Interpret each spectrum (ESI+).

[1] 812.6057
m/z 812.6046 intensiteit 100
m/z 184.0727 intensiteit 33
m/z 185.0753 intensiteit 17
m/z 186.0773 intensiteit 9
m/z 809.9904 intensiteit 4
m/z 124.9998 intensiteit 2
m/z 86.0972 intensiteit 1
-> Probably PC 38:4, C46H84NO8P, as [M+H]+. What was isolated is the M+2 isotope of that ion. (p = 0.76). tR 6.9 min.

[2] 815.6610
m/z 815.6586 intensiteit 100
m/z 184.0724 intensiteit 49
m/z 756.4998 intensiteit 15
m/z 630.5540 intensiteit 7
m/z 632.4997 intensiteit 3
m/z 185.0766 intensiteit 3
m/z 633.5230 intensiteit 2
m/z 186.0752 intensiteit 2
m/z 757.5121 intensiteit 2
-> Ion C46H92N2O7P+, likely [M+NH4]+ of C46H88NO7P; structure open. (p = 0.82). tR 6.7 min.
Peak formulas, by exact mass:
- 184.0724 C5H15NO4P+
- 632.4997 C35H71NO6P+
- 815.6586 C46H92N2O7P+ (precursor)

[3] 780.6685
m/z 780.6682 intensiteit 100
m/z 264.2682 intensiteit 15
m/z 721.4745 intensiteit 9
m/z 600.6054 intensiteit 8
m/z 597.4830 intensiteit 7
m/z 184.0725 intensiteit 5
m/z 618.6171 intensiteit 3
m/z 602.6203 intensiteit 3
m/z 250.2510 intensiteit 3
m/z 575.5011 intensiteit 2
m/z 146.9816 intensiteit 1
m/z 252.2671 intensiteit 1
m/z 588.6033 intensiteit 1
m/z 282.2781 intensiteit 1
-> Neutral losses: C6H10O5 to 618.6171, C6H12O6 to 600.6054. Formula: undetermined. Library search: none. tR 8.2 min.

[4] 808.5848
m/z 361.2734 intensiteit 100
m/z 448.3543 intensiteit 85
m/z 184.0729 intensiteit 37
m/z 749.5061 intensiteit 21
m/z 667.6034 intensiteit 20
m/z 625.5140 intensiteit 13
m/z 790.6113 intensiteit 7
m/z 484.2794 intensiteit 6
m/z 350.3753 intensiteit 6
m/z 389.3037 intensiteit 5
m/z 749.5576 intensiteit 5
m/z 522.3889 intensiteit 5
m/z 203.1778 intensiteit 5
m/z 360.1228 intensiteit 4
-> Probably PC 38:5, C46H82NO8P, as [M+H]+. (p = 0.71). tR 8.3 min.
Peak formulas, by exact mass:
- 184.0729 C5H15NO4P+
- 203.1778 C15H23+
- 361.2734 C23H37O3+
- 389.3037 C25H41O3+
- 448.3543 C24H51NO4P+
- 484.2794 C25H43NO6P+
- 522.3889 C27H57NO6P+
- 667.6034 C45H79O3+
- 749.5061 C43H74O8P+ (loss of C3H9N)

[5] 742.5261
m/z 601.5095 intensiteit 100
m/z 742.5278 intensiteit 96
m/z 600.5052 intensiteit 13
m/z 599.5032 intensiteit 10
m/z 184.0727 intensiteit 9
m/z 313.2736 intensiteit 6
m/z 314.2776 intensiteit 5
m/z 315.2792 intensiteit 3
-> Composition C41H75NO8P+; not identified further. Class: Glycerophospholipids. What was isolated is the M+2 isotope of that ion. (p = 0.91). tR 6.4 min.

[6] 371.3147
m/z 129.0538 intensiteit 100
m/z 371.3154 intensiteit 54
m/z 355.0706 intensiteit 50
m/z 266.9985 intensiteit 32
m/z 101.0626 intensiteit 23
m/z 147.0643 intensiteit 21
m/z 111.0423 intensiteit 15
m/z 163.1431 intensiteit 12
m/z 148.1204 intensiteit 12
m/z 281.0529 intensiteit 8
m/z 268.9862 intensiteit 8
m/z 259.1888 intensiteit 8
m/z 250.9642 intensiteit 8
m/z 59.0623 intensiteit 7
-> Composition C22H43O4+; not identified further. A better scan would help confirm this. tR 8.7 min.

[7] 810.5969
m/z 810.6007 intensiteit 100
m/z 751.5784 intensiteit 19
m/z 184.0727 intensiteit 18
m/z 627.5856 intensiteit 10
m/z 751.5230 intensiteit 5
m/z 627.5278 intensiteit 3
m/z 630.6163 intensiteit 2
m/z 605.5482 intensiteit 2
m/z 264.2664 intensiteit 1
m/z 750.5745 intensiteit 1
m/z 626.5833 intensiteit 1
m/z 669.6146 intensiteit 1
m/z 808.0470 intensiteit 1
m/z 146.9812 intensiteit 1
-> Best ion formula, uncertain: C46H85NO8P+. Class: Glycerophospholipids. (p = 0.87). tR 8.3 min.
Peak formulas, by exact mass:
- 184.0727 C5H15NO4P+
- 605.5482 C39H73O4+
- 627.5856 C39H80O3P+
- 630.6163 C42H80NO2+
- 669.6146 C45H81O3+
- 750.5745 C44H81NO6P+ (loss of C2H4O2)
- 751.5230 C43H76O8P+ (loss of C3H9N)
- 810.6007 C46H85NO8P+ (precursor)

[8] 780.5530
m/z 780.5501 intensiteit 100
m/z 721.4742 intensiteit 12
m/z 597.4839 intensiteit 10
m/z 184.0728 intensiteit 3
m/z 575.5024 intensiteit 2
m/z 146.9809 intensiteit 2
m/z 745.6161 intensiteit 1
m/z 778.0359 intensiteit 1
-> Best ion formula, uncertain: C42H80NNaO8P+. A better scan would help confirm this. (p = 0.77). tR 8.8 min.
Peak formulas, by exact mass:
- 146.9809 C2H5NaO4P+
- 721.4742 C39H71NaO8P+ (loss of C3H9N)
- 780.5501 C42H80NNaO8P+ (precursor)

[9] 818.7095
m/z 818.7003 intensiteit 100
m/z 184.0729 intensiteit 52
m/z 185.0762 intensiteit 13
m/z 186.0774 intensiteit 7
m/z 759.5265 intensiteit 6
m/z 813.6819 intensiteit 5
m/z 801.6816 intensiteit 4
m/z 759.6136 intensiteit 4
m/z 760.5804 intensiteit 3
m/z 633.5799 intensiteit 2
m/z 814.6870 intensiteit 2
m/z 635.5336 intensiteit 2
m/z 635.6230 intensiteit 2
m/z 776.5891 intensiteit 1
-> Probably SM 41:1;O2, C46H93N2O6P, as [M+NH4]+. Another ion of the same compound would help confirm this. (p = 0.82). tR 8.1 min.
Peak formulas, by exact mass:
- 184.0729 C5H15NO4P+
- 801.6816 C46H94N2O6P+ (loss of NH3)

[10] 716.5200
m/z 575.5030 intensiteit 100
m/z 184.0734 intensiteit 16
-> Best ion formula, uncertain: C39H75NO8P+. Class: Glycerophospholipids. (p = 0.87). tR 6.5 min.
Peak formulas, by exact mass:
- 184.0734 C5H15NO4P+
- 575.5030 C37H67O4+

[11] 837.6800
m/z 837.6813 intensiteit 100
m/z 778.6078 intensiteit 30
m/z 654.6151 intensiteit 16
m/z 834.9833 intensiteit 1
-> Probably SM 42:1;O2, C47H95N2O6P, as [M+Na]+. (p = 0.84). tR 8.4 min.
Peak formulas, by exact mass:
- 778.6078 C44H86NNaO6P+ (loss of C3H9N)
- 837.6813 C47H95N2NaO6P+ (precursor)

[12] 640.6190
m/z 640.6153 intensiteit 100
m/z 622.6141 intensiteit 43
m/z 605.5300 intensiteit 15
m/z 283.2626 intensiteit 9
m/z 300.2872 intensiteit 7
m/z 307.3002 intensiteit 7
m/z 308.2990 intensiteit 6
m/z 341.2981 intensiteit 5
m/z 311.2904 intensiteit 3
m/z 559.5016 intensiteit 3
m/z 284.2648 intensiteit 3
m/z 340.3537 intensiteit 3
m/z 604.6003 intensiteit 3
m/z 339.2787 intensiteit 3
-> Reads as inorganic or metal-containing ion. (p = 0.80). tR 7.7 min.

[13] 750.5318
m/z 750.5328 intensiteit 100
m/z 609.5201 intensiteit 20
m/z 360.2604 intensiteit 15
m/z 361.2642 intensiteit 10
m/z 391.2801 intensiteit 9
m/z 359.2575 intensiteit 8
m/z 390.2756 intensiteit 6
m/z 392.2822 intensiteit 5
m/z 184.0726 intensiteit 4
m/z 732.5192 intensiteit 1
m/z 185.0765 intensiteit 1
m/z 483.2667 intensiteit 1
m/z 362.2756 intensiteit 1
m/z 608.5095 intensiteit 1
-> Best ion formula, uncertain: C43H75NO7P+. Class: Glycerophospholipids. What was isolated is the M+2 isotope of that ion. (p = 0.86). tR 6.4 min.

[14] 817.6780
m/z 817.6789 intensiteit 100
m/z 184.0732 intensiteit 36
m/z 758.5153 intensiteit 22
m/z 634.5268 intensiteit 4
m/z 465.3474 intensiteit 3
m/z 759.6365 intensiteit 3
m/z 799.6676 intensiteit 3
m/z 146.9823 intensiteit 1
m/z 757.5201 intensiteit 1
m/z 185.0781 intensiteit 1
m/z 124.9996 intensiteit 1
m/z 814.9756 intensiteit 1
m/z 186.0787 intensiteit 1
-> Probably SM 41:1;O3, C46H93N2O7P, as [M+H]+. (p = 0.75). tR 7.3 min.
Peak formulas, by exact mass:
- 184.0732 C5H15NO4P+
- 465.3474 C23H50N2O5P+
- 759.6365 C43H88N2O6P+ (loss of C3H6O)
- 799.6676 C46H92N2O6P+ (loss of H2O)
- 817.6789 C46H94N2O7P+ (precursor)

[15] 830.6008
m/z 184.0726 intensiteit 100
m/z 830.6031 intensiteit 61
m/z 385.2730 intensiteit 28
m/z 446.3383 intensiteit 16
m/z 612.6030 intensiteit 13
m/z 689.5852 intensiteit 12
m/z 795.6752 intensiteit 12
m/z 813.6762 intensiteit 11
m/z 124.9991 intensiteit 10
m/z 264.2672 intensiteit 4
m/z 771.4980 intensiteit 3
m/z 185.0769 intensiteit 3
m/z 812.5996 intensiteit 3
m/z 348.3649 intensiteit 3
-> Best ion formula, uncertain: C49H85NO7P+. Class: Glycerophospholipids. (p = 0.81). tR 7.8 min.
Peak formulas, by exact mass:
- 124.9991 C2H6O4P+
- 184.0726 C5H15NO4P+
- 264.2672 C18H34N+
- 689.5852 C47H77O3+
- 830.6031 C49H85NO7P+ (precursor)

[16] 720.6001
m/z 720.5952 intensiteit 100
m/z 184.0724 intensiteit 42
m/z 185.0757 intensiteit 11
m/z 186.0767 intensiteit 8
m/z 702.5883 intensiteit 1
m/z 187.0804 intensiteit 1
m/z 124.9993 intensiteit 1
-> Tentative formulas, best first: C39H83N3O6P+ (89% of fragment height). Top candidate: [M+H]+ of C39H82N3O6P. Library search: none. tR 6.3 min.

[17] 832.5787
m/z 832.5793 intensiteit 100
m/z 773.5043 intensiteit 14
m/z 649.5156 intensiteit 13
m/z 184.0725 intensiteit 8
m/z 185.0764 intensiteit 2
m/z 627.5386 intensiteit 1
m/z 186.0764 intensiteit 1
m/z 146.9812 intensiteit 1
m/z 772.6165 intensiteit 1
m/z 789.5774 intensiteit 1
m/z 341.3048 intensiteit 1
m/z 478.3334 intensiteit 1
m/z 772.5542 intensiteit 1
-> Best ion formula, uncertain: C46H84NNaO8P+. Class: Glycerophospholipids. (p = 0.61). tR 8.7 min.
Peak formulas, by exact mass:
- 146.9812 C2H5NaO4P+
- 341.3048 C21H41O3+
- 773.5043 C43H75NaO8P+ (loss of C3H9N)
- 789.5774 C45H83NaO7P+ (loss of HNCO)
- 832.5793 C46H84NNaO8P+ (precursor)

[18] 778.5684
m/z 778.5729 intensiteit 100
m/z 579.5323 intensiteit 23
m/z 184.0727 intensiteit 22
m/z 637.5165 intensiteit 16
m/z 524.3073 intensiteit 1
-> Ion C45H81NO7P+, likely [M+H]+ of C45H80NO7P; structure open. (p = 0.74). tR 6.5 min.
Peak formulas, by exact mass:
- 184.0727 C5H15NO4P+
- 579.5323 C37H71O4+
- 778.5729 C45H81NO7P+ (precursor)

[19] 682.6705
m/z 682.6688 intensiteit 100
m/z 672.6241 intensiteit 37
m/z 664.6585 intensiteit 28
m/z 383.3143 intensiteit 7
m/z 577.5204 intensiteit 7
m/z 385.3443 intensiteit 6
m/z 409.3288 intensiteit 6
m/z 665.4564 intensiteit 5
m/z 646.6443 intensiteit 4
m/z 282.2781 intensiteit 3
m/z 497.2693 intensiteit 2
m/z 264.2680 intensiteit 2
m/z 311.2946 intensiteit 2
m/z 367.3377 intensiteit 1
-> Composition C43H88NO4+; not identified further. tR 8.9 min.

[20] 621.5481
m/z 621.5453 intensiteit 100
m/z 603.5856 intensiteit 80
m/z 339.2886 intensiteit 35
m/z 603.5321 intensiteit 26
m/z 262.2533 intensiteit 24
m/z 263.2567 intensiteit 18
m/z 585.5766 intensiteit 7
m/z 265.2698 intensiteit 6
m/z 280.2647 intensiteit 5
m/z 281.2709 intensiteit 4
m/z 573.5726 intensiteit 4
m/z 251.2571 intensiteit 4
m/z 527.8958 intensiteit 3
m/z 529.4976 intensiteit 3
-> Best ion formula, uncertain: C39H73O5+. tR 8.1 min.

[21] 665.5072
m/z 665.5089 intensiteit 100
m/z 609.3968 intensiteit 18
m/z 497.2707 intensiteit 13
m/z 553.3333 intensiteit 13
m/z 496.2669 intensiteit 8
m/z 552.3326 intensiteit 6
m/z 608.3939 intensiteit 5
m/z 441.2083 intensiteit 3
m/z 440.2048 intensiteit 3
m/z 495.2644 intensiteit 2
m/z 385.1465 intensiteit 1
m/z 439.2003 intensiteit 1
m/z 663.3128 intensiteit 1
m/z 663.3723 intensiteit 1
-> Composition C41H70NaO5+; not identified further. Another ion of the same compound would help confirm this. tR 7.7 min.

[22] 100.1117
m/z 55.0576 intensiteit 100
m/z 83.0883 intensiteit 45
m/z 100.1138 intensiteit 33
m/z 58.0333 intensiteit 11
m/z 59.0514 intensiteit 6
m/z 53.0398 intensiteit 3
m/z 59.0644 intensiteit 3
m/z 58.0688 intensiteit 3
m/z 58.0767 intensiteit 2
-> Composition C6H14N+; not identified further. A better scan would help confirm this. Some main peaks are unassigned, so the spectrum may be mixed. tR 8.7 min.

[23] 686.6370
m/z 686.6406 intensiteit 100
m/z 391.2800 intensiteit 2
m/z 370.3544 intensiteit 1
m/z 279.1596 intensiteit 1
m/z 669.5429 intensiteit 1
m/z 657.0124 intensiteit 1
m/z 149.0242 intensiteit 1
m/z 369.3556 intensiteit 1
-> Best ion formula, uncertain: C43H85NNaO3+. Another ion of the same compound would help confirm this. tR 8.9 min.

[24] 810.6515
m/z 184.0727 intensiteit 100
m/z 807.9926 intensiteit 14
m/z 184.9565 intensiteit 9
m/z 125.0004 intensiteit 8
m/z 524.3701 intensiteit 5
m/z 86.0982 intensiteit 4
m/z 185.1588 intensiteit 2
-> A weak lead: SM 42:4;O2, C47H89N2O6P, [M+H]+. What was isolated is the M+1 isotope of that ion. (p = 0.67). tR 6.9 min.

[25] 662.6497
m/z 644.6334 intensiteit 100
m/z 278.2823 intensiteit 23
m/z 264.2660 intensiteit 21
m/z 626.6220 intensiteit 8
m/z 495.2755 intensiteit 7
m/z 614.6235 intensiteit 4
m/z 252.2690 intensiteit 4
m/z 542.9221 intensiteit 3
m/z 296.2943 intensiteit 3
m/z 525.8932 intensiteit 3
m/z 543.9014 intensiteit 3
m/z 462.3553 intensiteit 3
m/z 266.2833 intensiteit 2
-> A weak lead: Cer 43:2;O2, C43H83NO3, [M+H]+. (p = 0.58). tR 8.6 min.
Peak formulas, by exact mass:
- 278.2823 C19H36N+
- 626.6220 C43H80NO+ (loss of 2 H2O)
- 644.6334 C43H82NO2+ (loss of H2O)

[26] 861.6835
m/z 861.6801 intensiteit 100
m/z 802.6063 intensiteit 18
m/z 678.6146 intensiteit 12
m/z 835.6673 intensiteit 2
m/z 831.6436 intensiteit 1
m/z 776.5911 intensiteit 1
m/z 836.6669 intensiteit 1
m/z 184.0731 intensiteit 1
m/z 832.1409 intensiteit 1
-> A weak lead: SM 44:3;O2, C49H95N2O6P, [M+Na]+. Another ion of the same compound would help confirm this. (p = 0.62). tR 8.0 min.
Peak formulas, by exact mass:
- 802.6063 C46H86NNaO6P+ (loss of C3H9N)
- 861.6801 C49H95N2NaO6P+ (precursor)

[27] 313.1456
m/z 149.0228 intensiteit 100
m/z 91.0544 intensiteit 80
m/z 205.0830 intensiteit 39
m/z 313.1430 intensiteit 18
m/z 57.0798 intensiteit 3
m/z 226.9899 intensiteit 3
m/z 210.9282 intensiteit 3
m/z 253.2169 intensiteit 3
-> Likely Benzyl butyl phthalate, CCCCOC(=O)c1ccccc1C(=O)OCc1ccccc1 or a close isomer (C19H20O4, [M+H]+). Class: Benzene and substituted derivatives. (p = 0.81). tR 8.5 min.
Peak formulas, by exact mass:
- 91.0544 C7H7+
- 149.0228 C8H5O3+
- 313.1430 C19H21O4+ (precursor)
Chance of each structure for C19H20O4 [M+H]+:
- Benzyl butyl phthalate, CCCCOC(=O)c1ccccc1C(=O)OCc1ccccc1, p=45%
- something else, p=55%

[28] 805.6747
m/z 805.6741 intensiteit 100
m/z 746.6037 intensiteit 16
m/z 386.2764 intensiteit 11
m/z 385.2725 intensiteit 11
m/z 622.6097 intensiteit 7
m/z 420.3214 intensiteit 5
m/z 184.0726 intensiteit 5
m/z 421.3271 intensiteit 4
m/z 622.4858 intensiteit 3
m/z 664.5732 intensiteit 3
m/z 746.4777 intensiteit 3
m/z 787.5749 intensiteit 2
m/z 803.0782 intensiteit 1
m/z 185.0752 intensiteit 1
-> A weak lead: SM 40:0;O3, C45H93N2O7P, [M+H]+. A better scan would help confirm this. (p = 0.55). tR 7.7 min.
Peak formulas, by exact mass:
- 184.0726 C5H15NO4P+
- 420.3214 C22H47NO4P+
- 622.6097 C40H80NO3+
- 746.6037 C42H85NO7P+ (loss of C3H9N)
- 805.6741 C45H94N2O7P+ (precursor)

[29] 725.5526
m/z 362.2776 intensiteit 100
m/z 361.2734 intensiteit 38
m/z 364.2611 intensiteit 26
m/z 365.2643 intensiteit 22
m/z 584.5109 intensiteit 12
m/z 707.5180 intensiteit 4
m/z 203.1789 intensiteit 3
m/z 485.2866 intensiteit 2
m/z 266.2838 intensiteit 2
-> Tentative formulas, best first: C39H79N2NaO6P+ (95% of fragment height). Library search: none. tR 6.7 min.

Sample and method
Source: Homo sapiens
Preparation in this study: Serum lipid extraction.
Study design: Serum lipidomics of patients with secondary progressive multiple sclerosis (SPMS) compared with benign multiple sclerosis (BMS). The aim is to find lipid biomarkers that distinguish SPMS from BMS. Pooled plasma, lipid standards and experiment pool runs serve as controls.
Clinical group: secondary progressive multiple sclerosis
Method: LC-QTOF positive mode
Material: serum
Project: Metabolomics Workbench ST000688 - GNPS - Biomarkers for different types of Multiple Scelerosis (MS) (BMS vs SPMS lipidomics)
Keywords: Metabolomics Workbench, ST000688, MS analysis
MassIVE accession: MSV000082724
